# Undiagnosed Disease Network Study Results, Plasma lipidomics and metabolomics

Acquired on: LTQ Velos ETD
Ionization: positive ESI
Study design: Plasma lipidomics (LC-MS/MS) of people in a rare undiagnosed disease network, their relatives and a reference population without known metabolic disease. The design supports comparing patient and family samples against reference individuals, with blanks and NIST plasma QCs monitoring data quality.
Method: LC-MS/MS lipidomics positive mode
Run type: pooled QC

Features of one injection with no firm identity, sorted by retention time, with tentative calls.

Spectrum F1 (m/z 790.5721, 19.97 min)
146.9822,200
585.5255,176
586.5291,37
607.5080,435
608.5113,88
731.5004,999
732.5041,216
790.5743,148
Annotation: Likely formula C44H82NO7P ([M+Na]+, ion C44H82NNaO7P+). Likely class: Glycerophospholipids. Estimated probability 0.77.
Peak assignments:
146.9822 = C2H5NaO4P+
585.5255 = C39H69O3+
731.5004 = C41H73NaO7P+
790.5743 = C44H82NNaO7P+ (precursor)

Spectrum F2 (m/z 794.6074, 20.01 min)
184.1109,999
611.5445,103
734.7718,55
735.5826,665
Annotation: Tentatively the lipid PC O-38:5 (C46H84NO7P, [M+H]+). This scan alone may not settle the call. Estimated probability 0.66.
Peak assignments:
184.1109 = C6H19NO3P+
611.5445 = C44H69N+•

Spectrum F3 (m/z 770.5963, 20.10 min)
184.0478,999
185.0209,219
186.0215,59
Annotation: Tentative composition C44H83NO7P+. What was isolated is the M+2 isotope of that ion.

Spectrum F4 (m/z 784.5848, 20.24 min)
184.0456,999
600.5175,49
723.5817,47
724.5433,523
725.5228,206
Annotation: Tentative composition C44H83NO8P+.

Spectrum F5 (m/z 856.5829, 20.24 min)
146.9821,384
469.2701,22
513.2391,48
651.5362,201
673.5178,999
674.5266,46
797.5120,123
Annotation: Tentatively the lipid PC 40:6 (C48H84NO8P, [M+Na]+). Estimated probability 0.61.
Peak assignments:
146.9821 = C2H5NaO4P+
513.2391 = C27H39NaO6P+
651.5362 = C43H71O4+
797.5120 = C45H75NaO8P+

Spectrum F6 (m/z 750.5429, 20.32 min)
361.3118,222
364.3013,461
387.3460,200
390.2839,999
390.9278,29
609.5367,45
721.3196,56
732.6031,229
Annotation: Tentative composition C43H77NO7P+.

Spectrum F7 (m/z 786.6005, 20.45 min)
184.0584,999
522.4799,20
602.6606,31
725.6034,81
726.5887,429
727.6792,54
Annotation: Tentative composition C44H85NO8P+.

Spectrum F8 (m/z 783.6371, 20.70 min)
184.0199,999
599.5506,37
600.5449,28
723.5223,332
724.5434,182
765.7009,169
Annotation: Tentative composition C45H88N2O6P+. This scan alone may not settle the call.
